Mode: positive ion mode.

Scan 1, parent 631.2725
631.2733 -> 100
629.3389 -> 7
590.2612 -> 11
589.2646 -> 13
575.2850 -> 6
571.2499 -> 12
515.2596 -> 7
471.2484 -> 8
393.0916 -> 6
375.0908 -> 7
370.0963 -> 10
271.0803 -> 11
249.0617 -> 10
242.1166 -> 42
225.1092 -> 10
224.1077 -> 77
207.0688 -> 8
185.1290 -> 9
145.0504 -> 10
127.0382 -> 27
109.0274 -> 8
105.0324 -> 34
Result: Ion formula probably C31H44NaO12+. This ion alone may not settle the call. It comes off at 202 s.

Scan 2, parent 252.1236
252.1254 -> 10 <C13H18NO4+ precursor>
212.0686 -> 22
205.1239 -> 7
195.0580 -> 14
181.0339 -> 4
175.0594 -> 6
167.0553 -> 29
166.0506 -> 100 <C8H8NO3+ loss of C5H10O>
163.1157 -> 5
163.0623 -> 4
151.0468 -> 5
146.1049 -> 5
146.0707 -> 4
138.0522 -> 4
123.0823 -> 5
123.0430 -> 6
122.0323 -> 4
121.0289 -> 28 <C7H5O2+ loss of C6H13NO2>
105.0338 -> 17 <C7H5O+ loss of C6H13NO3>
95.0471 -> 4
91.0745 -> 5 <C4H11O2+ loss of C9H7NO2>
87.0806 -> 10 <C5H11O+ loss of C8H7NO3>
Result: Ion formula probably C13H18NO4+. (p = 0.70). It comes off at 209 s.

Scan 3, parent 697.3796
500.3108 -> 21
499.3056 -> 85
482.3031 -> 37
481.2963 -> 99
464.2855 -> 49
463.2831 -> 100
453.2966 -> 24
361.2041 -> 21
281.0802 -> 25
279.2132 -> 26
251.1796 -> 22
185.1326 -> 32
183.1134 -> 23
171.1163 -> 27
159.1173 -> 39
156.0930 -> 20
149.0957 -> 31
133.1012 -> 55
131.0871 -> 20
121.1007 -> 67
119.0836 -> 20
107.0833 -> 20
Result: Ion C36H57O13+, likely [M+H]+ of C36H56O13; structure open. It comes off at 210 s.

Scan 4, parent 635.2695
557.2402 -> 45 <C30H37O10+ loss of C2H6O3>
472.2361 -> 32
471.2373 -> 100 <C27H35O7+ loss of C5H8O6>
454.2333 -> 35 <C27H34O6+•>
453.2250 -> 94 <C27H33O6+ loss of C5H10O7>
435.2189 -> 76
425.2325 -> 70 <C26H33O5+>
407.2221 -> 75 <C26H31O4+>
389.2140 -> 50
379.2257 -> 33 <C25H31O3+>
312.1184 -> 87
221.1313 -> 31
211.1474 -> 29 <C16H19+>
199.1092 -> 30
197.1311 -> 43
195.1167 -> 35 <C15H15+>
185.1336 -> 33
183.1163 -> 50 <C14H15+>
171.1165 -> 45 <C13H15+>
157.1013 -> 53 <C12H13+>
145.1017 -> 41 <C11H13+>
131.0844 -> 38
Result: Ion formula probably C32H43O13+. (p = 0.84). It comes off at 212 s.

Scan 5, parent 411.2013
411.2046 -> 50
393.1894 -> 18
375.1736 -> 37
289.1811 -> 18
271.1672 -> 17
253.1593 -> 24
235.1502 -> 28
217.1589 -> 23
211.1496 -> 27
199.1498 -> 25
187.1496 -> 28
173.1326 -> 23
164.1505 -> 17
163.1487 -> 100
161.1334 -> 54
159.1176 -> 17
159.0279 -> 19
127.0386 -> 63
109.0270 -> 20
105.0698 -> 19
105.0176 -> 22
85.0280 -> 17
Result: Neutral losses: H2O to 393.1894. Low-mass fragments fit 173.1326 C13H17+, 163.1487 C12H19+, 159.1176 C12H15+, 105.0698 C8H9+, 105.0176 C3H5O4+, 85.0280 C4H5O2+. No formula scored well. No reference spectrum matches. It comes off at 216 s.

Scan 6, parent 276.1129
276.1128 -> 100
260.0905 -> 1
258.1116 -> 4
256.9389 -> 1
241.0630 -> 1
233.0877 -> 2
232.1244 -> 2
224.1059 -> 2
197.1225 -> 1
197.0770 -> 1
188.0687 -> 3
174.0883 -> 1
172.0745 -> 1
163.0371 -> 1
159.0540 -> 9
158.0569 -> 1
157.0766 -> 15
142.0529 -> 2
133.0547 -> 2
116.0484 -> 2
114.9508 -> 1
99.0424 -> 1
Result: Ion formula probably C17H14N3O+. It comes off at 223 s.

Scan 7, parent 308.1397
277.1003 -> 7
268.0726 -> 7
267.0632 -> 41
256.0974 -> 5
252.0644 -> 6
246.1098 -> 5
245.0790 -> 7
230.0887 -> 5
219.0322 -> 5
211.0661 -> 6
191.0797 -> 26
189.1050 -> 10
173.1302 -> 5
172.0952 -> 5
171.0892 -> 11
163.0871 -> 10 <C9H11N2O+ loss of C9H7NO>
149.0947 -> 5
121.1023 -> 6
121.0637 -> 5
121.0468 -> 17
120.0449 -> 100 <C7H6NO+ loss of C11H12N2O>
92.0490 -> 11 <C6H6N+>
Result: Ion C18H18N3O2+, likely [M+H]+ of C18H17N3O2; structure open. (p = 0.84). It comes off at 226 s.

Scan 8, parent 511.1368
509.2401 -> 9
299.0934 -> 2
289.0480 -> 6
286.0774 -> 3
285.0736 -> 15 <C14H14NaO5+>
282.0821 -> 4
281.0787 -> 11 <C15H14NaO4+>
269.0736 -> 5
268.0676 -> 20
267.0633 -> 100 <C14H12NaO4+>
265.0800 -> 5
251.0690 -> 6
154.0667 -> 2
149.0956 -> 2
Result: Ion formula probably C28H24NaO8+. This ion alone may not settle the call. (p = 0.87). It comes off at 227 s.

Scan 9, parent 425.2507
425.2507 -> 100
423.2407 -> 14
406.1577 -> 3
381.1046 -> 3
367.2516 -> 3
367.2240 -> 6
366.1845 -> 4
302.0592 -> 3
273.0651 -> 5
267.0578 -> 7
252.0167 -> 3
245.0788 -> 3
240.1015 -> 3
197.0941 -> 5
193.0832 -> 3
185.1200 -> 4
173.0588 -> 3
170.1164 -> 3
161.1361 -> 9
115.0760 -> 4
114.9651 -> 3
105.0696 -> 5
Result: Low-mass fragments fit 115.0760 C6H11O2+, 105.0696 C8H9+. No formula scored well. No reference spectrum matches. It comes off at 230 s.

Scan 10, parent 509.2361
509.2360 -> 46 <C24H38NaO10+ precursor>
507.2193 -> 4
491.2240 -> 3
465.2444 -> 5 <C23H38NaO8+ loss of CO2>
289.0545 -> 12
269.0668 -> 2
268.0669 -> 14
267.0627 -> 100
262.1071 -> 4
247.0867 -> 2
246.0843 -> 17
245.0812 -> 85 <C14H13O4+>
212.0489 -> 3
204.0730 -> 3
203.0692 -> 14 <C12H11O3+>
Result: Ion formula probably C24H38NaO10+. The call may need more than this one scan. (p = 0.71). It comes off at 231 s.

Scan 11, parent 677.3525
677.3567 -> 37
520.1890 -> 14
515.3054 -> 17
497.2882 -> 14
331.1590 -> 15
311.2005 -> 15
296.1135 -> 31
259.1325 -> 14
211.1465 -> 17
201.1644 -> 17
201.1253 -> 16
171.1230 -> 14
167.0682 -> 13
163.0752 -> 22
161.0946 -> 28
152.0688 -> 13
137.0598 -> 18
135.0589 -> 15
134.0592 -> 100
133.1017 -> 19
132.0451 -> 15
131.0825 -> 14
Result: Neutral losses: C6H12O6 to 497.2882. Low-mass fragments fit 133.1017 C10H13+. No formula scored well. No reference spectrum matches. It comes off at 231 s.

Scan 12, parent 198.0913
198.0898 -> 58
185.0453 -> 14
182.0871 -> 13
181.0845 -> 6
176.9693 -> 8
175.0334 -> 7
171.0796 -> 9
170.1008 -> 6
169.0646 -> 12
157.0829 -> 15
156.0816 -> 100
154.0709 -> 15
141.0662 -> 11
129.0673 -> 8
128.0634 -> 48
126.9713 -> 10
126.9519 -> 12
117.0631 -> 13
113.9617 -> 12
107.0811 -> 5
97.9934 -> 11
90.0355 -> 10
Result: Ion C13H12NO+, likely [M+H]+ of C13H11NO; structure open. It comes off at 237 s.

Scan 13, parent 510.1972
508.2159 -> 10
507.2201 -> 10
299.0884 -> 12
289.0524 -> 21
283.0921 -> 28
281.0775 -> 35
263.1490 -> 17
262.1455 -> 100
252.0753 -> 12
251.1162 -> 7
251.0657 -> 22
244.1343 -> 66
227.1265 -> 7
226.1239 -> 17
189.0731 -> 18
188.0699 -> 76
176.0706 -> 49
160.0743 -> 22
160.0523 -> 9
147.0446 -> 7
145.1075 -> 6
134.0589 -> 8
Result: Ion formula probably C24H32NO11+. It comes off at 239 s.

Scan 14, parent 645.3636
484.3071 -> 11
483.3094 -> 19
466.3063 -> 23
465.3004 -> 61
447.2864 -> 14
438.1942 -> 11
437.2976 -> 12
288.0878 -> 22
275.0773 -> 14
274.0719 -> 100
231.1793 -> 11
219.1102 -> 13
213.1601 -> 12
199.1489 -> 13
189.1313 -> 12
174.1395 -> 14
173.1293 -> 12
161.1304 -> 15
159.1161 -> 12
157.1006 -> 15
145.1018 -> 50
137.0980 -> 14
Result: Ion formula C36H53O10+; adduct and structure open. This scan alone may not settle the call. It comes off at 248 s.

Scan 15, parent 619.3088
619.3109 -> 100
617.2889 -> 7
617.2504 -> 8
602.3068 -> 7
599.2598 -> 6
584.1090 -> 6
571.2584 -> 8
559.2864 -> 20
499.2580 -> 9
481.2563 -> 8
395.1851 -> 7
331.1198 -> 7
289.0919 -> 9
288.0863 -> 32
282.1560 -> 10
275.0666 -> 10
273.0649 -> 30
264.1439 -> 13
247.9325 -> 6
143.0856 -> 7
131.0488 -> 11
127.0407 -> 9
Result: Neutral losses: C2H4O2 to 559.2864. Low-mass fragments fit 143.0856 C11H11+. No formula scored well. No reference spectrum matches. It comes off at 249 s.

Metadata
Species: Citrus sinensis
Acquired on: maXis 4G
Preparation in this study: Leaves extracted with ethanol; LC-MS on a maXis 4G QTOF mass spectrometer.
Extract: ethanol
Material: leaf
Method: maXis 4G LC-MS
Title: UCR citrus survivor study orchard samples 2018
